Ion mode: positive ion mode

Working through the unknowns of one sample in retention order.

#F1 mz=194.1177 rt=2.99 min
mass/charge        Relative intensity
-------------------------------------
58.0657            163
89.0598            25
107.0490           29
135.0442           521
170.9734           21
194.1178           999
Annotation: Tentatively (4-carboxyphenyl)methyl-trimethylazanium, C[N+](C)(C)Cc1ccc(C(=O)O)cc1 (C11H16NO2, [M]+).
Structure candidates for C11H16NO2 [M]+, most likely first: (4-carboxyphenyl)methyl-trimethylazanium, C[N+](C)(C)Cc1ccc(C(=O)O)cc1: 0.58; (3-carboxyphenyl)methyl-trimethylazanium, C[N+](C)(C)Cc1cccc(C(=O)O)c1: 0.06; none of these: 0.36
Assigned peaks: 58.0657 = C3H8N+ (C8H8O2 lost); 107.0490 = C7H7O+ (C4H9NO lost); 135.0442 = C8H7O2+ (C3H9N lost); 194.1178 = C11H16NO2+ precursor

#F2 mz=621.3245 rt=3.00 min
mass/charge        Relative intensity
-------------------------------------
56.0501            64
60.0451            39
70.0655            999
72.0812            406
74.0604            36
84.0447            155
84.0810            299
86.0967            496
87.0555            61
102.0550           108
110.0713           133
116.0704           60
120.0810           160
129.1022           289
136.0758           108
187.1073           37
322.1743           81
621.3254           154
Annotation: C27H46N6NaO9+; most likely C27H46N6O9 as [M+Na]+. No structure assigned. Another ion of the same compound would help confirm this.
Assigned peaks: 56.0501 = C3H6N+; 70.0655 = C4H8N+; 72.0812 = C4H10N+; 84.0447 = C4H6NO+; 84.0810 = C5H10N+; 86.0967 = C5H12N+; 87.0555 = C3H7N2O+; 102.0550 = C4H8NO2+; 110.0713 = C5H8N3+; 116.0704 = C5H10NO2+; 120.0810 = C8H10N+; 129.1022 = C6H13N2O+; 136.0758 = C8H10NO+; 322.1743 = C14H25N3NaO4+; 621.3254 = C27H46N6NaO9+ precursor

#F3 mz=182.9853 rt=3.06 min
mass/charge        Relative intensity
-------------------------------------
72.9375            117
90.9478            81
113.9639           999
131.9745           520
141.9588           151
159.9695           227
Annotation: Reads as inorganic or metal-containing ion.

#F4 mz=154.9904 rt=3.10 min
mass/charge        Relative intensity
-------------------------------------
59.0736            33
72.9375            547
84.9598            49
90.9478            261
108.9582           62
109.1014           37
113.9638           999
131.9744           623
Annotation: Reads as inorganic or metal-containing ion.

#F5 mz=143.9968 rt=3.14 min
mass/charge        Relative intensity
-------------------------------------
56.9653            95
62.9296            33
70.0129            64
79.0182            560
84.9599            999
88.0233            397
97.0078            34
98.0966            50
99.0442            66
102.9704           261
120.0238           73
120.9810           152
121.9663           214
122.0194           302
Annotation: Reads as inorganic or metal-containing ion. A better scan would help confirm this.

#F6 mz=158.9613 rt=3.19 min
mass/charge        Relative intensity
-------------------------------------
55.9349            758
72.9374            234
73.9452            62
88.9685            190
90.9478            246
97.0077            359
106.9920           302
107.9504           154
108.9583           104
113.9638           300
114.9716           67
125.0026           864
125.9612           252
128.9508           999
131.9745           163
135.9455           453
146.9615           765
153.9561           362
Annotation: Reads as inorganic or metal-containing ion.

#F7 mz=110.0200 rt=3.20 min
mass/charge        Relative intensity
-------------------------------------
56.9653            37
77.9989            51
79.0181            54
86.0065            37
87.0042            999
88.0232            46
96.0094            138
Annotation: Reads as magnesium adduct ion (MgC2H4N3O+).

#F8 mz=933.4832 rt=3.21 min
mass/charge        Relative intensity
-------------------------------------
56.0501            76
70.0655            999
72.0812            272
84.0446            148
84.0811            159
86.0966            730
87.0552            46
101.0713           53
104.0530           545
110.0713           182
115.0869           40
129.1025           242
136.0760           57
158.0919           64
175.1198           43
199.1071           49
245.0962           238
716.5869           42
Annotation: Small ions: 158.0919 C6H12N3O2+, 136.0760 C8H10NO+, 129.1025 C6H13N2O+, 110.0713 C5H8N3+, 101.0713 C4H9N2O+, 86.0966 C5H12N+, 84.0811 C5H10N+, 84.0446 C4H6NO+, 72.0812 C4H10N+, 70.0655 C4H8N+, 56.0501 C3H6N+. Possible markers: 110.0713 (histidine immonium), 86.0966 (leucine or isoleucine immonium), 84.0811 (lysine or pipecolate immonium).

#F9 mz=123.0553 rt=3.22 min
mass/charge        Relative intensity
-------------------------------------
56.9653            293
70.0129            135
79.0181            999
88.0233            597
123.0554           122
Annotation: C6H7N2O+; most likely C6H6N2O as [M+H]+. No structure assigned.

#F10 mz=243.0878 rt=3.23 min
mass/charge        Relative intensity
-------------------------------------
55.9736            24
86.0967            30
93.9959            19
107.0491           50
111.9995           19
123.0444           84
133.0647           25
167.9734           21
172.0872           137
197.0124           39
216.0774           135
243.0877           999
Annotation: Likely lumichrome, Cc1cc2nc3[nH]c(=O)[nH]c(=O)c3nc2cc1C (C12H10N4O2, [M+H]+). Class: Pteridines and derivatives.
Structure candidates for C12H10N4O2 [M+H]+, most likely first: lumichrome, Cc1cc2nc3[nH]c(=O)[nH]c(=O)c3nc2cc1C: 0.82; none of these: 0.18
Assigned peaks: 107.0491 = C7H7O+ (C5H4N4O lost); 123.0444 = C7H7O2+ (C5H4N4 lost); 133.0647 = C9H9O+ (C3H2N4O lost); 172.0872 = C10H10N3+ (C2HNO2 lost); 216.0774 = C11H10N3O2+ (HCN lost); 243.0877 = C12H11N4O2+ precursor

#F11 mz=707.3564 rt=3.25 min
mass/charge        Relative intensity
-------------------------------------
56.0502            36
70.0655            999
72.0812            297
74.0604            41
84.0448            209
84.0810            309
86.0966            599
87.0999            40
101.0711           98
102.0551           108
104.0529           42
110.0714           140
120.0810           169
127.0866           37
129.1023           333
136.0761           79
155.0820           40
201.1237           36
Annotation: Small ions: 136.0761 C8H10NO+, 129.1023 C6H13N2O+, 120.0810 C8H10N+, 110.0714 C5H8N3+, 102.0551 C4H8NO2+, 101.0711 C4H9N2O+, 86.0966 C5H12N+, 84.0810 C5H10N+, 84.0448 C4H6NO+, 72.0812 C4H10N+, 70.0655 C4H8N+. Possible markers: 120.0810 (phenylalanine immonium), 86.0966 (leucine or isoleucine immonium), 84.0810 (lysine or pipecolate immonium).

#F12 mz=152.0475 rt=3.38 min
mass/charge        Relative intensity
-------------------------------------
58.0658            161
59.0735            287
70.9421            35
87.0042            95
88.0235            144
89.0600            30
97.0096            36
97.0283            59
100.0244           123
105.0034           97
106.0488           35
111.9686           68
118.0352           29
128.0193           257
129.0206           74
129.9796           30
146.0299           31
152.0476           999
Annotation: Tentative composition C6H11KNO+. Another ion of the same compound would help confirm this.

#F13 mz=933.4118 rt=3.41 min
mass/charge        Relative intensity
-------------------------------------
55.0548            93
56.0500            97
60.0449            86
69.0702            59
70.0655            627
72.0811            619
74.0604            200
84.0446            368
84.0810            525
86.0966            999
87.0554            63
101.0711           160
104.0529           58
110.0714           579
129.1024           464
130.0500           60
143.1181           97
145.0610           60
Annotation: Small ions: 145.0610 C5H9N2O3+, 143.1181 C7H15N2O+, 130.0500 C5H8NO3+, 129.1024 C6H13N2O+, 110.0714 C5H8N3+, 101.0711 C4H9N2O+, 87.0554 C3H7N2O+, 86.0966 C5H12N+, 84.0810 C5H10N+, 84.0446 C4H6NO+, 74.0604 C3H8NO+, 72.0811 C4H10N+, 70.0655 C4H8N+, 69.0702 C5H9+, 60.0449 C2H6NO+, 56.0500 C3H6N+, 55.0548 C4H7+. Possible markers: 110.0714 (histidine immonium), 86.0966 (leucine or isoleucine immonium), 84.0810 (lysine or pipecolate immonium).

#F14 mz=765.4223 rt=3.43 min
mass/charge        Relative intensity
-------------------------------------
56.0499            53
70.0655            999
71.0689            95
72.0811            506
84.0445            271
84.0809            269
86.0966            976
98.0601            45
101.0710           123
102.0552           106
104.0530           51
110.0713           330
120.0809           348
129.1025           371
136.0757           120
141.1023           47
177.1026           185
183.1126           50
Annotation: Small ions: 136.0757 C8H10NO+, 129.1025 C6H13N2O+, 120.0809 C8H10N+, 110.0713 C5H8N3+, 102.0552 C4H8NO2+, 101.0710 C4H9N2O+, 86.0966 C5H12N+, 84.0809 C5H10N+, 84.0445 C4H6NO+, 72.0811 C4H10N+, 70.0655 C4H8N+, 56.0499 C3H6N+. Possible markers: 120.0809 (phenylalanine immonium), 110.0713 (histidine immonium), 86.0966 (leucine or isoleucine immonium).

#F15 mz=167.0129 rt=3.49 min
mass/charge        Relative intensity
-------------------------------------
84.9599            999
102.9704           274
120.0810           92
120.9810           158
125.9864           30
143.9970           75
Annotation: Reads as inorganic or metal-containing ion.
